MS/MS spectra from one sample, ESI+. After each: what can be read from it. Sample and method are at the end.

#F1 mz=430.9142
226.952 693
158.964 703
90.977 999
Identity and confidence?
Reads as salt cluster ion (C6H6O12Na7+). Confidence 0.84. Retention time: 7.7 min.

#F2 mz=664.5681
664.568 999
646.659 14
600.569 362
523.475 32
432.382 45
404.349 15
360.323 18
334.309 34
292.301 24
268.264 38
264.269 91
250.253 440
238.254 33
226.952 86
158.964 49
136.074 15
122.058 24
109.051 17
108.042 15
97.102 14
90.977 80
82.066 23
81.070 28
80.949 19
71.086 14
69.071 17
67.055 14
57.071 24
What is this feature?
Tentative composition C39H79NNaO3S+. This ion alone may not settle the call. Confidence 0.67. Retention time: 7.7 min.
Peak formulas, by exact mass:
- 664.568 C39H79NNaO3S+ (precursor)
- 600.569 C38H75NNaO2+ (CH4OS lost)
- 432.382 C26H51NNaO2+
- 360.323 C22H43NNaO+
- 334.309 C20H41NNaO+
- 292.301 C20H38N+
- 268.264 C17H34NO+
- 264.269 C18H34N+
- 250.253 C17H32N+
- 238.254 C16H32N+
- 122.058 C5H9NNaO+
- 82.066 C5H8N+
- 81.070 C6H9+
- 57.071 C4H9+

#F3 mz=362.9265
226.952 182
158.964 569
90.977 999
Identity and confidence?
Reads as inorganic or metal-containing ion. Confidence 0.80. Retention time: 7.7 min.

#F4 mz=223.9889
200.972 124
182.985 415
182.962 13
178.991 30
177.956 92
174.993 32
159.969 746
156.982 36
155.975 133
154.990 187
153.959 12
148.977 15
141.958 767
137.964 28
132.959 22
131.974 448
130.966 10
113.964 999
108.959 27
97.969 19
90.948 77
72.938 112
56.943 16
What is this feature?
Reads as inorganic or metal-containing ion. Confidence 0.80. Retention time: 7.8 min.

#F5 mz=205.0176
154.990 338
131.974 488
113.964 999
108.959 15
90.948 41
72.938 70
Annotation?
Reads as inorganic or metal-containing ion. Confidence 0.80. Retention time: 7.8 min.

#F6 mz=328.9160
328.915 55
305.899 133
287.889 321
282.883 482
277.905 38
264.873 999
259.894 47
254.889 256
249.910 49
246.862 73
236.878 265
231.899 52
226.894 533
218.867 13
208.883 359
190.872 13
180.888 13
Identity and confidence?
Reads as inorganic or metal-containing ion. Confidence 0.80. Retention time: 7.8 min.

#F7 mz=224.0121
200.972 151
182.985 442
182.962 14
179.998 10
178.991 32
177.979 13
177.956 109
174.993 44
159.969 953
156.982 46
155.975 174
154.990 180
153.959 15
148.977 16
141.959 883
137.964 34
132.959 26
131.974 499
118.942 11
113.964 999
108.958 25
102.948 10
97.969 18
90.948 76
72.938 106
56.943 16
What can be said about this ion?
Reads as inorganic or metal-containing ion. Confidence 0.80. Retention time: 7.8 min.

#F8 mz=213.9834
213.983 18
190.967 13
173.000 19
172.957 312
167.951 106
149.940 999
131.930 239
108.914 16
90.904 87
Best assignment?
Reads as inorganic or metal-containing ion. Confidence 0.80. Retention time: 7.8 min.

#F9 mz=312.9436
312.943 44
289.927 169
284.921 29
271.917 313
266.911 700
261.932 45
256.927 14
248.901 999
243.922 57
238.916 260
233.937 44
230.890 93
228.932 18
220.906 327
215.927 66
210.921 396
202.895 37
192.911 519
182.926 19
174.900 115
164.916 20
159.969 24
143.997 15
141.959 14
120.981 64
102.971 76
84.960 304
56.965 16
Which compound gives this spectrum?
Reads as inorganic or metal-containing ion. Confidence 0.80. Retention time: 7.8 min.

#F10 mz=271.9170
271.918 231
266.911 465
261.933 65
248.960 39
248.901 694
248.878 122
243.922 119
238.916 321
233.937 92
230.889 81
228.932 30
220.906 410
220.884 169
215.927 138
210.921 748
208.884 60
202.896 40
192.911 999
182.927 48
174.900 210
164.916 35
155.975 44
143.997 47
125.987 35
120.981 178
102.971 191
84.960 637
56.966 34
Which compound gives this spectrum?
Reads as inorganic or metal-containing ion. Confidence 0.80. Retention time: 7.8 min.

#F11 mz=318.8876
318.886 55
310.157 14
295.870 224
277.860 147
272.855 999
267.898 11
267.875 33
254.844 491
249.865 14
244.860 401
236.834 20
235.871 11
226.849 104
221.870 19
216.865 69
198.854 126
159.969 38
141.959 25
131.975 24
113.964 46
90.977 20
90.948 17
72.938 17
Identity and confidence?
Reads as inorganic or metal-containing ion. Confidence 0.80. Retention time: 7.8 min.

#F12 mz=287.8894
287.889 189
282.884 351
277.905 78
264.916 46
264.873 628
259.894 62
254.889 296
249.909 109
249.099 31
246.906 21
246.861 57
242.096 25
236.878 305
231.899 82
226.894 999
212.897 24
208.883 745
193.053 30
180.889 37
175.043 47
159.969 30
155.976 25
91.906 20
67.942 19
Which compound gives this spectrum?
Reads as inorganic or metal-containing ion. Confidence 0.80. Retention time: 7.9 min.

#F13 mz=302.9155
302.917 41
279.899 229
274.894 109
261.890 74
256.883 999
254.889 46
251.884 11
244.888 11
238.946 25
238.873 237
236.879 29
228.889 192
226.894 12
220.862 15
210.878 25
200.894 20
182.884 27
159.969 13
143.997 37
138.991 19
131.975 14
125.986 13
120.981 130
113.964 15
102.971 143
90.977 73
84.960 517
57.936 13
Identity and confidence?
Reads as inorganic or metal-containing ion. Confidence 0.80. Retention time: 7.9 min.

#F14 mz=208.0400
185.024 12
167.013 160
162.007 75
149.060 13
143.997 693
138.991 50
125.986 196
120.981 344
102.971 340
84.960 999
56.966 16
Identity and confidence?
Reads as calcium adduct ion (CaC7H10N3O2+). Confidence 0.80. Retention time: 7.9 min.

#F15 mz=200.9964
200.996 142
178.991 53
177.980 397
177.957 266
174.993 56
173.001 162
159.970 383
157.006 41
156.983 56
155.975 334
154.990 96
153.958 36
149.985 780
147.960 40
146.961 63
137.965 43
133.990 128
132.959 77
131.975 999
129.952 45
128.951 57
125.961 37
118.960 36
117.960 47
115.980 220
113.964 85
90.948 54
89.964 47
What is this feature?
Reads as inorganic or metal-containing ion. Confidence 0.80. Retention time: 7.9 min.

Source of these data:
MS platform: Q Exactive
Run type: blank
Title: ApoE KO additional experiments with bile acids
Keywords: Fecal, Mice, Bile acids
